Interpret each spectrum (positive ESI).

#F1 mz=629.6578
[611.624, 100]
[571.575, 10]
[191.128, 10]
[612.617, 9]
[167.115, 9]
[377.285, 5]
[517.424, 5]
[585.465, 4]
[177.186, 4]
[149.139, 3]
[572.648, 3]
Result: Ion formula probably C44H85O+. A better scan would help confirm this. It comes off at 4158 s.

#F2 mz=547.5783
[123.116, 100] C9H15+
[109.101, 99] C8H13+
[95.085, 60] C7H11+
[151.148, 60] C11H19+
[137.132, 56] C10H17+
[111.116, 45] C8H15+
[97.101, 42] C7H13+
[165.163, 31] C12H21+
[99.080, 20] C6H11O+
[278.284, 15]
[141.127, 15] C9H17O+
[125.132, 14] C9H17+
[169.158, 14] C11H21O+
[211.206, 12]
[193.194, 12] C14H25+
[306.314, 10]
[295.298, 9] C20H39O+
[183.173, 9] C12H23O+
[253.253, 9] C17H33O+
[179.178, 8] C13H23+
[121.101, 8] C9H13+
[393.407, 8] C27H53O+
[307.318, 7]
[279.288, 7]
[127.111, 7] C8H15O+
[113.096, 7] C7H13O+
[337.345, 6] C23H45O+
[334.348, 6]
[207.209, 6] C15H27+
[379.389, 5]
[421.438, 5] C29H57O+
[281.283, 5] C19H37O+
[435.461, 5]
[135.117, 5] C10H15+
[309.310, 4]
[149.132, 4] C11H17+
Result: Ion formula probably C38H75O+. It comes off at 4110 s.

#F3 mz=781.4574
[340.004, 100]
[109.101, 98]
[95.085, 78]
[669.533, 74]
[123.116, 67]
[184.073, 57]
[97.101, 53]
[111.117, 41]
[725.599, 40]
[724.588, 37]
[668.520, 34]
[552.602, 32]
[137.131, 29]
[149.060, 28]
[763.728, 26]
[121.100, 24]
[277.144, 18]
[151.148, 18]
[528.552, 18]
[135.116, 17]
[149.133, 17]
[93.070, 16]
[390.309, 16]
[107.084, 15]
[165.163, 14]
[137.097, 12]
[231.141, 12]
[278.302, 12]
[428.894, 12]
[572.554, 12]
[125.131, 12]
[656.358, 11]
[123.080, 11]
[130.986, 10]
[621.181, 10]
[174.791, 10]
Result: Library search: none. No formula scored well. By mass alone: 165.163 C12H21+, 151.148 C11H19+, 149.133 C11H17+, 137.131 C10H17+, 135.116 C10H15+, 125.131 C9H17+, 123.116 C9H15+, 121.100 C9H13+, 111.117 C8H15+, 109.101 C8H13+, 107.084 C8H11+, 97.101 C7H13+, 95.085 C7H11+, 93.070 C7H9+. It comes off at 4135 s.

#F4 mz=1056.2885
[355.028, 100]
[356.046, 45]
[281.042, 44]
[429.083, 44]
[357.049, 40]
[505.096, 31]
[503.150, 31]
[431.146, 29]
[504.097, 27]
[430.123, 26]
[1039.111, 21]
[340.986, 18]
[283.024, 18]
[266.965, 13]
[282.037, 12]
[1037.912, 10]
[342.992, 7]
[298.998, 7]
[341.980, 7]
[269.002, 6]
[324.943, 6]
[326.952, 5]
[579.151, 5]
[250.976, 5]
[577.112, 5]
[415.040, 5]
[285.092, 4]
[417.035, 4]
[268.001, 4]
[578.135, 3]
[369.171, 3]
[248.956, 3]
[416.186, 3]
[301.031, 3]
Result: Reads as siloxane background ion. A better scan would help confirm this. It comes off at 4151 s.

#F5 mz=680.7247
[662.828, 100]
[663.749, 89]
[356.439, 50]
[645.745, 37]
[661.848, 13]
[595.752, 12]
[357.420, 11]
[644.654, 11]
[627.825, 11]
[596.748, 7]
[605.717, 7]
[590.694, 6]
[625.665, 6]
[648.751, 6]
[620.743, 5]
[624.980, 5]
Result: Reads as inorganic or metal-containing ion. A better scan would help confirm this. It comes off at 4147 s.

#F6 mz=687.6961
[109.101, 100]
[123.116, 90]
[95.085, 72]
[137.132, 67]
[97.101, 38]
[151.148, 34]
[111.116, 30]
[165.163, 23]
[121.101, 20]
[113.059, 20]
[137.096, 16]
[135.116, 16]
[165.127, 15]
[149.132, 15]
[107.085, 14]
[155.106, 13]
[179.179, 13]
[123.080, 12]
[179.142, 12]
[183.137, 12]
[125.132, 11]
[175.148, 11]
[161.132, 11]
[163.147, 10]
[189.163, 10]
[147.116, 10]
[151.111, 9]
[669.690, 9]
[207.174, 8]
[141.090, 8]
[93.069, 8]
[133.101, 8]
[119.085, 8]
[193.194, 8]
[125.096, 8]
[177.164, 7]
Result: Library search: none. Candidate ion formulas, none certain: C47H91O2+, score 0.86. If C47H91O2+: peaks explained: 669.690 C47H89O+, 207.174 C14H23O+, 193.194 C14H25+, 189.163 C14H21+, 183.137 C11H19O2+, 179.179 C13H23+, 179.142 C12H19O+, 177.164 C13H21+, 175.148 C13H19+, 165.163 C12H21+, 165.127 C11H17O+, 163.147 C12H19+, 161.132 C12H17+, 155.106 C9H15O2+, 151.148 C11H19+, 151.111 C10H15O+, 149.132 C11H17+, 147.116 C11H15+, 141.090 C8H13O2+, 137.132 C10H17+, 137.096 C9H13O+, 135.116 C10H15+, 133.101 C10H13+, 125.132 C9H17+, 125.096 C8H13O+, 123.116 C9H15+, 123.080 C8H11O+, 121.101 C9H13+, 119.085 C9H11+, 113.059 C6H9O2+, 111.116 C8H15+, 109.101 C8H13+, 107.085 C8H11+, 97.101 C7H13+, 95.085 C7H11+, 93.069 C7H9+. It comes off at 4175 s.

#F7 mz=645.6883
[645.690, 100] C45H89O+ (precursor)
[123.116, 16] C9H15+
[109.101, 14] C8H13+
[95.085, 8] C7H11+
[99.080, 8] C6H11O+
[97.100, 8] C7H13+
[111.116, 8] C8H15+
[137.132, 7] C10H17+
[151.147, 6] C11H19+
[165.163, 5] C12H21+
[125.132, 4] C9H17+
[113.095, 3] C7H13O+
[141.127, 3] C9H17O+
[121.100, 2] C9H13+
[113.059, 2]
[155.106, 2]
[149.132, 2] C11H17+
[127.111, 2] C8H15O+
[587.610, 2] C41H79O+ (C4H10 lost)
[627.644, 1]
[179.178, 1] C13H23+
[207.209, 1] C15H27+
[163.147, 1] C12H19+
[123.080, 1]
[183.137, 1]
[139.148, 1] C10H19+
[139.111, 1] C9H15O+
[125.095, 1] C8H13O+
[193.193, 1]
[99.116, 1] C7H15+
[107.085, 1] C8H11+
[141.090, 1]
[165.125, 1]
[137.095, 1]
[309.314, 1] C21H41O+
[211.167, 1]
Result: Ion formula probably C45H89O+. It comes off at 4164 s.

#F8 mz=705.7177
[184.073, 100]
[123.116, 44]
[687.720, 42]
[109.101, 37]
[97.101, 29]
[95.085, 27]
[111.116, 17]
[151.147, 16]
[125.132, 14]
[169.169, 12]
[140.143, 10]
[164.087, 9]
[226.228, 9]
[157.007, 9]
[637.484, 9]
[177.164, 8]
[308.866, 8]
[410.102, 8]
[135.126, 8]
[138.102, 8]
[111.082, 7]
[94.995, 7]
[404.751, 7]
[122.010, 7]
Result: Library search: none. No formula scored well. By mass alone: 169.169 C10H21N2+, 151.147 C11H19+, 140.143 C9H18N+, 125.132 C9H17+, 123.116 C9H15+, 111.116 C8H15+, 109.101 C8H13+, 97.101 C7H13+, 95.085 C7H11+. It comes off at 4160 s.

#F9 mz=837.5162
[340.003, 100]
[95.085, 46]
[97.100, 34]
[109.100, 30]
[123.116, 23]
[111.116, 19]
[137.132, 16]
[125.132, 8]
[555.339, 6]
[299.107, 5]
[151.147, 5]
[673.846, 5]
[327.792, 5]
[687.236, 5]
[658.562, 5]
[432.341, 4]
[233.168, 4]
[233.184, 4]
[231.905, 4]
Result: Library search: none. No formula scored well. By mass alone: 151.147 C11H19+, 137.132 C10H17+, 125.132 C9H17+, 123.116 C9H15+, 111.116 C8H15+, 109.100 C8H13+, 97.100 C7H13+, 95.085 C7H11+. It comes off at 4166 s.

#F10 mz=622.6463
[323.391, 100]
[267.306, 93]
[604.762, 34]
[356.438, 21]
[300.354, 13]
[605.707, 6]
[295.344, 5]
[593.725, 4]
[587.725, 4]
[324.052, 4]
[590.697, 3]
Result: Ion formula probably C41H84NO2+. A better scan would help confirm this. It comes off at 4107 s.

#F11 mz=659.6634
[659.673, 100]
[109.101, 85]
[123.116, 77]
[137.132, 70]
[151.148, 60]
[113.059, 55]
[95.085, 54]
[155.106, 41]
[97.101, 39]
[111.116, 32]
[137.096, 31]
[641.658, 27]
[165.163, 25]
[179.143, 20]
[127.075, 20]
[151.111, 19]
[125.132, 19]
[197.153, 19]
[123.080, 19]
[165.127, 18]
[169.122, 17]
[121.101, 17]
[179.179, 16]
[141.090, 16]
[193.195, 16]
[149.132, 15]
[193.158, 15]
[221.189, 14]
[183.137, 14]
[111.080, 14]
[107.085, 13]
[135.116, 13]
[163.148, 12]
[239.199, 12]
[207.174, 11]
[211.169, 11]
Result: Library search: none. Candidate ion formulas, none certain: C45H87O2+, score 0.55. If C45H87O2+: fragments: 641.658 C45H85O+, 239.199 C15H27O2+, 221.189 C15H25O+, 211.169 C13H23O2+, 207.174 C14H23O+, 197.153 C12H21O2+, 193.195 C14H25+, 193.158 C13H21O+, 183.137 C11H19O2+, 179.179 C13H23+, 179.143 C12H19O+, 169.122 C10H17O2+, 165.163 C12H21+, 165.127 C11H17O+, 163.148 C12H19+, 155.106 C9H15O2+, 151.148 C11H19+, 151.111 C10H15O+, 149.132 C11H17+, 141.090 C8H13O2+, 137.132 C10H17+, 137.096 C9H13O+, 135.116 C10H15+, 127.075 C7H11O2+, 125.132 C9H17+, 123.116 C9H15+, 123.080 C8H11O+, 121.101 C9H13+, 113.059 C6H9O2+, 111.116 C8H15+, 111.080 C7H11O+, 109.101 C8H13+, 107.085 C8H11+, 97.101 C7H13+, 95.085 C7H11+. It comes off at 4121 s.

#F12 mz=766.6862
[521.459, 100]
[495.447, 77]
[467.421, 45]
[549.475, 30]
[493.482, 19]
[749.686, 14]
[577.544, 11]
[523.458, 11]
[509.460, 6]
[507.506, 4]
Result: Ion formula probably C47H92NO6+. A better scan would help confirm this. It comes off at 4172 s.

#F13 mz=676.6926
[676.693, 100] C45H90NO2+ (precursor)
[321.314, 31] C22H41O+
[658.687, 21] C45H88NO+ (H2O lost)
[109.101, 14] C8H13+
[95.085, 12] C7H11+
[97.100, 11] C7H13+
[123.116, 10] C9H15+
[111.116, 8] C8H15+
[648.701, 7] C44H90NO+ (CO lost)
[137.132, 5] C10H17+
[125.132, 5] C9H17+
[153.127, 3] C10H17O+
[354.367, 3]
[101.879, 3]
[352.381, 3]
[428.452, 3]
[135.117, 3] C10H15+
[424.421, 3]
[339.126, 3]
[340.395, 3]
[187.986, 3]
[514.542, 3]
[323.799, 3]
[105.957, 2]
[336.686, 2]
[150.923, 2]
[205.896, 2]
Result: Ion formula probably C45H90NO2+. It comes off at 4111 s.

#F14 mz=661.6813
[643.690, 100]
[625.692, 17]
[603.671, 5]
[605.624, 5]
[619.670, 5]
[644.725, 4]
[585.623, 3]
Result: Reads as inorganic or metal-containing ion. It comes off at 4135 s.

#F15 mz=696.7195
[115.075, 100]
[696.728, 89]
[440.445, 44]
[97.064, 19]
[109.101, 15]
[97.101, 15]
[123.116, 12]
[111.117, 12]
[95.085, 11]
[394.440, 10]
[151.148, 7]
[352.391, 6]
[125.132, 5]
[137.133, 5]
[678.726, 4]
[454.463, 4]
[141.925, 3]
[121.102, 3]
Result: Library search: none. Candidate ion formulas, none certain: C45H94NO3+, score 0.74. If C45H94NO3+: main product ions: 440.445 C28H58NO2+, 394.440 C27H56N+, 352.391 C24H50N+, 151.148 C11H19+, 137.133 C10H17+, 125.132 C9H17+, 123.116 C9H15+, 115.075 C6H11O2+, 111.117 C8H15+, 109.101 C8H13+, 97.101 C7H13+, 97.064 C6H9O+, 95.085 C7H11+. It comes off at 4126 s.

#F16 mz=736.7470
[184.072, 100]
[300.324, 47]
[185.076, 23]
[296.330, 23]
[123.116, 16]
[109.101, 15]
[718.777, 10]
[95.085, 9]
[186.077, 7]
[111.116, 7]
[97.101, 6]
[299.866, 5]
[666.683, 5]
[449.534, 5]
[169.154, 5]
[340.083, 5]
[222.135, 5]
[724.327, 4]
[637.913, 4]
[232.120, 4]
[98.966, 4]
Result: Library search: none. No formula scored well. By mass alone: 123.116 C9H15+, 111.116 C8H15+, 109.101 C8H13+, 97.101 C7H13+, 95.085 C7H11+. It comes off at 4163 s.

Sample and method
Source: Homo sapiens
Mass spectrometer: LTQ Orbitrap Velos
Study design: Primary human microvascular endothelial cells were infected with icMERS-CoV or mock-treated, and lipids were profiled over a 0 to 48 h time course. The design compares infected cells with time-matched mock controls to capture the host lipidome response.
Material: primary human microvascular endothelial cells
Extract: MPLEx chloroform phase (lipids)
Method: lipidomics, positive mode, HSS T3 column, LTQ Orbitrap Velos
Time: 36 h
Treatment: icMERS-CoV infection
Study: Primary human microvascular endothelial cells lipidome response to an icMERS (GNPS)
